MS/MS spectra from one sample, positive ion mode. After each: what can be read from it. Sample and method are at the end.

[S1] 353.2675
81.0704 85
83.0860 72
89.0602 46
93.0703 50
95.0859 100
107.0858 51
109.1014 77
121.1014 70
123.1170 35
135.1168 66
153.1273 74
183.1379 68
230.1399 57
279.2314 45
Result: By mass alone: 135.1168 C10H15+, 123.1170 C9H15+, 121.1014 C9H13+, 109.1014 C8H13+, 107.0858 C8H11+, 95.0859 C7H11+, 93.0703 C7H9+, 89.0602 C4H9O2+, 83.0860 C6H11+, 81.0704 C6H9+. Commonly read as 89.0602 (polyethylene glycol unit), though other structures fit. Retention 314 s.

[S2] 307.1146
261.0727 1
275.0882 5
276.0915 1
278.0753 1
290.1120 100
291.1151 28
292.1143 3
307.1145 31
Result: Formula candidates: C20H19OS+ (score 0.27, explains 64%). Retention 316 s.

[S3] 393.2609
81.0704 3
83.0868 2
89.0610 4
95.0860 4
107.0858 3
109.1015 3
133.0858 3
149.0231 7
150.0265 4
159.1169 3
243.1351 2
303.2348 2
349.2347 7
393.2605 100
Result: Ion formula probably C21H38NaO5+. This scan alone may not settle the call. Retention 317 s.

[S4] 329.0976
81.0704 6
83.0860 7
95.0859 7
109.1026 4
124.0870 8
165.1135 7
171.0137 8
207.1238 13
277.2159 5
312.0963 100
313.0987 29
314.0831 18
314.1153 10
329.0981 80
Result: Formula candidates: C13H17N2O8+ (score 0.15, explains 51%). By mass alone: 95.0859 C7H11+, 83.0860 C6H11+, 81.0704 C6H9+. Retention 318 s.

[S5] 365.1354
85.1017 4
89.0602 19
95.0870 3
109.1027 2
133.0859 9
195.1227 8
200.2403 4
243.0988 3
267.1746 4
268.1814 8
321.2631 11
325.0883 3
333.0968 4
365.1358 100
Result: Ion formula probably C20H22NaO5+. This scan alone may not settle the call. Retention 318 s.

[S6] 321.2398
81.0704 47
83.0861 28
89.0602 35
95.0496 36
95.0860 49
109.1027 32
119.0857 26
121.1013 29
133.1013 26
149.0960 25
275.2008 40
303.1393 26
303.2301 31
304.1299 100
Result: Losses from the precursor: H2O to 303.2301. By mass alone: 121.1013 C9H13+, 119.0857 C9H11+, 95.0860 C7H11+, 95.0496 C6H7O+, 89.0602 C4H9O2+, 83.0861 C6H11+, 81.0704 C6H9+. Commonly read as 89.0602 (polyethylene glycol unit), though other structures fit. Retention 319 s.

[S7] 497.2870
89.0602 62
95.0859 31 C7H11+
104.1072 27
107.0858 23 C8H11+
109.1014 23 C8H13+
119.0856 28 C9H11+
133.0859 41
135.0804 44 C9H11O+
189.1636 49 C14H21+
199.1481 54 C15H19+
200.2369 45
217.1585 100 C15H21O+
245.1168 35 C15H17O3+
327.2890 36
Result: Ion formula probably C30H41O6+. This spectrum alone may not be enough to confirm it. Retention 322 s.

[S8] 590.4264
85.1017 22 C6H13+
87.0445 14 C4H7O2+
89.0602 100
121.0649 24 C8H9O+
133.0859 74
147.0803 11 C10H11O+
165.0909 19 C10H13O2+
177.1120 21
247.2054 26 C17H27O+
270.3150 9 C18H40N+
291.2313 36 C19H31O2+
292.2349 10
447.2569 8 C22H39O9+ (C9H21N lost)
573.3998 15 C31H57O9+ (NH3 lost)
Result: [M+NH4]+ of C31H56O9; a weak lead is CCCCCCCCCc1ccc(OCCOCCOCCOCCOCCOCCOCCOCCO)cc1 or something close to it. Retention 323 s.
Possible structures for C31H56O9 [M+NH4]+ (probability): CCCCCCCCCc1ccc(OCCOCCOCCOCCOCCOCCOCCOCCO)cc1: 0.30 | CCCCCCC(C)(C)c1ccc(OCCOCCOCCOCCOCCOCCOCCOCCO)cc1: 0.20 | none of these: 0.50

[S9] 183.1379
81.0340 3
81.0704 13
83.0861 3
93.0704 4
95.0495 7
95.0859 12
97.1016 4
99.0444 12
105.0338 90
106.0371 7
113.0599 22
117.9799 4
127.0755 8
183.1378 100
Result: C11H19O2+; most likely C11H18O2 as [M+H]+. No structure assigned. Retention 323 s.

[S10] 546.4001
85.1017 23 C6H13+
87.0446 11 C4H7O2+
89.0602 100
121.0649 33 C8H9O+
133.0859 75
147.0803 11 C10H11O+
165.0909 25 C10H13O2+
177.1121 22
209.1170 13 C12H17O3+
247.2055 22 C17H27O+
291.2314 33 C19H31O2+
403.2323 20 C20H35O8+ (C9H21N lost)
529.3732 22 C29H53O8+ (NH3 lost)
530.3765 9
Result: [M+NH4]+ of C29H52O8; a weak lead is CCCCCCCCCc1ccc(OCCOCCOCCOCCOCCOCCOCCO)cc1 or something close to it. Retention 324 s.
Possible structures for C29H52O8 [M+NH4]+ (probability): CCCCCCCCCc1ccc(OCCOCCOCCOCCOCCOCCOCCO)cc1: 0.22 | CCCCCCC(C)(C)c1ccc(OCCOCCOCCOCCOCCOCCOCCO)cc1: 0.18 | none of these: 0.60

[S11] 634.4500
85.1017 15 C6H13+
87.0446 14 C4H7O2+
89.0602 81 C4H9O2+
121.0649 19 C8H9O+
133.0860 63 C6H13O3+
147.0822 11
163.0388 100 C9H7O3+
165.0931 12
177.1122 17 C8H17O4+
181.0493 39 C9H9O4+
203.1794 11 C15H23+
247.2051 18 C17H27O+
291.2311 24 C19H31O2+
319.2242 12
Result: Likely Nonoxynol-9, CCCCCCCCCc1ccc(OCCOCCOCCOCCOCCOCCOCCOCCOCCO)cc1 (C33H60O10, [M+NH4]+). Retention 324 s.
Possible structures for C33H60O10 [M+NH4]+ (probability): Nonoxynol-9, CCCCCCCCCc1ccc(OCCOCCOCCOCCOCCOCCOCCOCCOCCO)cc1: 0.82 | none of these: 0.18

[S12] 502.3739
85.1017 23 C6H13+
89.0602 100
121.0649 50 C8H9O+
133.0860 73
147.0804 12 C10H11O+
165.0909 38 C10H13O2+
177.1121 20
209.1203 13 C15H15N+•
247.2053 23 C17H27O+
291.2315 31
359.2060 48 C18H31O7+ (C9H21N lost)
360.2099 13
485.3470 27 C27H49O7+ (NH3 lost)
486.3495 11
Result: [M+NH4]+ of C27H48O7; a weak lead is CCCCCCCCCc1ccc(OCCOCCOCCOCCOCCOCCO)cc1 or something close to it. Class: Benzene and substituted derivatives. Retention 324 s.
Possible structures for C27H48O7 [M+NH4]+ (probability): CCCCCCC(C)(C)c1ccc(OCCOCCOCCOCCOCCOCCO)cc1: 0.21 | CCCCCCCCCc1ccc(OCCOCCOCCOCCOCCOCCO)cc1: 0.14 | none of these: 0.65

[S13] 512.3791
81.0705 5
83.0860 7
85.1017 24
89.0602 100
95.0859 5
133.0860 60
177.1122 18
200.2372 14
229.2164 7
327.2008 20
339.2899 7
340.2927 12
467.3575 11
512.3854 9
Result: Formula candidates: C25H54NO9+ (score 0.62, explains 79%). The first would be C25H50O9 as [M+NH4]+. If C25H54NO9+: fragments: 467.3575 C24H51O8+, 327.2008 C14H31O8+, 229.2164 C14H29O2+, 200.2372 C13H30N+, 177.1122 C8H17O4+, 133.0860 C6H13O3+, 95.0859 C7H11+, 89.0602 C4H9O2+, 85.1017 C6H13+, 83.0860 C6H11+, 81.0705 C6H9+. Losses from the precursor: CH3NO to 467.3575. Retention 325 s.

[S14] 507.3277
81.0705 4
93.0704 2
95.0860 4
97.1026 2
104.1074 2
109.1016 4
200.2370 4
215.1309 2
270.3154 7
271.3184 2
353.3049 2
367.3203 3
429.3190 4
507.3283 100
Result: Composition C27H48NaO7+; not identified further. Another ion of the same compound would help confirm this. Retention 325 s.

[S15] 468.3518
83.0861 5 C6H11+
85.1017 24 C6H13+
89.0602 100 C4H9O2+
90.0635 5
95.0859 6 C7H11+
107.0857 4 C8H11+
109.1015 4 C8H13+
133.0859 58 C6H13O3+
177.1121 18 C8H17O4+
229.2159 9 C14H29O2+
283.1748 28 C12H27O7+ (C11H23NO lost)
284.1789 4
423.3311 23 C22H47O7+ (CH3NO lost)
424.3342 8
Result: C23H50NO8+; most likely C23H46O8 as [M+NH4]+. No structure assigned. Retention 325 s.

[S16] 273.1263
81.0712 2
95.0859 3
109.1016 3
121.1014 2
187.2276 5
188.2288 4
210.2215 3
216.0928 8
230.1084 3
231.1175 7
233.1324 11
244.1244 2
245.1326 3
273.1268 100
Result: Ion formula probably C20H17O+. This scan alone may not settle the call. Retention 327 s.

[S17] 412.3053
81.0704 9 C6H9+
83.0861 5 C6H11+
84.0449 43 C4H6NO+
95.0859 11 C7H11+
102.0553 30 C4H8NO2+
107.0858 5 C8H11+
109.1014 7 C8H13+
121.1013 7 C9H13+
130.0500 96 C5H8NO3+
131.0536 5
133.0648 16 C9H9O+
135.1169 5 C10H15+
148.0604 100 C5H10NO4+
149.0641 7
Result: A weak lead: FA 18:1 amide of glutamic acid, C23H41NO5, [M+H]+. Retention 328 s.

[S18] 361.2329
89.0602 34
95.0860 9 C7H11+
129.0183 100 C5H5O4+
130.0215 7
133.0859 12
157.0132 8
185.0806 47 C9H13O4+ (C11H21Na lost)
195.1223 7
319.1475 10
321.2398 50
335.1425 12
344.1591 24
345.1633 9
361.2346 68 C20H34NaO4+ precursor
Result: Ion formula probably C20H34NaO4+. This scan alone may not settle the call. Retention 329 s.

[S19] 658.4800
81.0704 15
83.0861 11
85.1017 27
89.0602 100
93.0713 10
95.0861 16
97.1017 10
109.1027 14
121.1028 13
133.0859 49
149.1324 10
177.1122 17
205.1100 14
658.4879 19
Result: By mass alone: 149.1324 C11H17+, 97.1017 C7H13+, 95.0861 C7H11+, 89.0602 C4H9O2+, 85.1017 C6H13+, 83.0861 C6H11+, 81.0704 C6H9+. Commonly read as 89.0602 (polyethylene glycol unit), though other structures fit. Retention 329 s.

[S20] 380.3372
85.1017 19 C6H13+
89.0602 100
90.0635 5
95.0859 5 C7H11+
107.0706 8 C4H11O3+
133.0859 49
151.0965 7 C6H15O4+
177.1120 10
195.1226 51 C8H19O5+ (C12H27N lost)
196.1260 5
335.2784 12 C18H39O5+ (C2H7N lost)
363.1396 7
363.3106 36 C20H43O5+ (NH3 lost)
364.3142 10
Result: Likely 3,6,9,12-Tetraoxatetracosan-1-ol, CCCCCCCCCCCCOCCOCCOCCOCCO or a close isomer (C20H42O5, [M+NH4]+). Retention 330 s.
Possible structures for C20H42O5 [M+NH4]+ (probability): 3,6,9,12-Tetraoxatetracosan-1-ol, CCCCCCCCCCCCOCCOCCOCCOCCO: 0.81 | 2-[2-[2-[2-(3-methylundecoxy)ethoxy]ethoxy]ethoxy]ethanol, CCCCCCCCC(C)CCOCCOCCOCCOCCO: 0.06 | none of these: 0.13

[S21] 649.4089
95.0859 13 C7H11+
119.0857 11 C9H11+
121.1013 11 C9H13+
133.1012 11 C10H13+
145.0302 17
177.0545 100 C10H9O3+
177.1662 13
178.0604 11
184.0732 22 C9H12O4+•
189.1637 18 C14H21+
195.0650 34 C10H11O4+
201.1636 16 C15H21+
203.1793 22 C15H23+
437.3414 19 C30H45O2+
Result: [M+H]+ of C40H56O7; a weak lead is Eucalyptolic acid, COc1cc(C=CC(=O)OC2C(O)CC3(C)C(CCC4(C)C3CC=C3C5CC(C)(C)CCC5(C(=O)O)CCC34C)C2(C)C)ccc1O or something close to it. Retention 332 s.

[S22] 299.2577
81.0704 71 C6H9+
83.0861 94 C6H11+
95.0859 91 C7H11+
97.1016 100 C7H13+
109.1014 83 C8H13+ (C10H22O3 lost)
111.1171 54 C8H15+ (C10H20O3 lost)
123.1169 46 C9H15+ (C9H20O3 lost)
133.1011 65 C10H13+ (C8H22O3 lost)
145.1011 86 C11H13+ (C7H22O3 lost)
147.1167 51 C11H15+ (C7H20O3 lost)
186.2215 75
245.2260 53 C18H29+ (3 H2O lost)
253.1948 59
255.2104 58
Result: Ion formula probably C18H35O3+. Retention 332 s.

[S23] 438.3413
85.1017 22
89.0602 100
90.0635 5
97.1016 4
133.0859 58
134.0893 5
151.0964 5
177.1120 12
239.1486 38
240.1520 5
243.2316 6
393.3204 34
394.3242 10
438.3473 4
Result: Formula candidates: C22H48NO7+ (score 0.55, explains 89%). The first would be C22H44O7 as [M+NH4]+. If C22H48NO7+: fragments: 393.3204 C21H45O6+, 243.2316 C15H31O2+, 239.1486 C10H23O6+, 177.1120 C8H17O4+, 151.0964 C6H15O4+, 133.0859 C6H13O3+, 89.0602 C4H9O2+, 85.1017 C6H13+. Losses from the precursor: CH3NO to 393.3204. Retention 333 s.

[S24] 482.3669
85.1017 18 C6H13+
89.0602 100 C4H9O2+
90.0635 4
95.0860 4
133.0860 59 C6H13O3+
134.0892 4
177.1121 18 C8H17O4+
195.1226 4 C8H19O5+
243.2318 6 C15H31O2+
283.1748 36 C12H27O7+ (C12H25NO lost)
284.1780 5
437.3474 16 C23H49O7+ (CH3NO lost)
438.3513 5
482.3662 7 C24H52NO8+ precursor
Result: C24H52NO8+; most likely C24H48O8 as [M+NH4]+. No structure assigned. Retention 333 s.

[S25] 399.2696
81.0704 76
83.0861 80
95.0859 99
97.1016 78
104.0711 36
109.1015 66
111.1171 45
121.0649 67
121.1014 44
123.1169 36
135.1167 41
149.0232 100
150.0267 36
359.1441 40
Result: By mass alone: 135.1167 C10H15+, 123.1169 C9H15+, 121.1014 C9H13+, 111.1171 C8H15+, 109.1015 C8H13+, 104.0711 C4H10NO2+, 97.1016 C7H13+, 95.0859 C7H11+, 83.0861 C6H11+, 81.0704 C6H9+. Retention 334 s.

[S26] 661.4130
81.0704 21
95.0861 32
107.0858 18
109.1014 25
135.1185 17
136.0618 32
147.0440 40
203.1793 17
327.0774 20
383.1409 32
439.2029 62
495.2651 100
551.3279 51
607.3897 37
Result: By mass alone: 109.1014 C8H13+, 107.0858 C8H11+, 95.0861 C7H11+, 81.0704 C6H9+. Retention 335 s.

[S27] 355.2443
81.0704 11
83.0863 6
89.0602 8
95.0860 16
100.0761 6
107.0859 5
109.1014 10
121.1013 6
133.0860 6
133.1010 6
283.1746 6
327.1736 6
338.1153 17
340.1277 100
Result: By mass alone: 133.1010 C10H13+, 121.1013 C9H13+, 109.1014 C8H13+, 107.0859 C8H11+, 95.0860 C7H11+, 89.0602 C4H9O2+, 83.0863 C6H11+, 81.0704 C6H9+. Retention 335 s.

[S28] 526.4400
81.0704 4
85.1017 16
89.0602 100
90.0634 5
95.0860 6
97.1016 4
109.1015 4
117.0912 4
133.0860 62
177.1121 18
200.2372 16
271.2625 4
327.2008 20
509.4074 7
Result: By mass alone: 95.0860 C7H11+, 89.0602 C4H9O2+, 85.1017 C6H13+. Commonly read as 89.0602 (polyethylene glycol unit), though other structures fit. Retention 335 s.

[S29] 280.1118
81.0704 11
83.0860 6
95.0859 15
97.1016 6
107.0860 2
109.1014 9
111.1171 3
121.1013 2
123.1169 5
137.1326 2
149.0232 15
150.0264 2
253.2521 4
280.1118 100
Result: Formula candidates: C13H18N3O2S+ (score 0.43, explains 84%). By mass alone: 137.1326 C10H17+, 123.1169 C9H15+, 121.1013 C9H13+, 111.1171 C8H15+, 109.1014 C8H13+, 107.0860 C8H11+, 97.1016 C7H13+, 95.0859 C7H11+, 83.0860 C6H11+, 81.0704 C6H9+. Retention 337 s.

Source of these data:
Source given for the study: Homo sapiens
MS platform: Q Exactive
Preparation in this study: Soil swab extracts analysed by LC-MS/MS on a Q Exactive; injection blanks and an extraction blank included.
Sample: setting: pine forest; health: post rupture; treatment: corpse decomposition; material: soil beneath corpse left hip; time: 10 days since placement
Project: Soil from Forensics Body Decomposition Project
Tags: Corpse, Swab, Decomposition
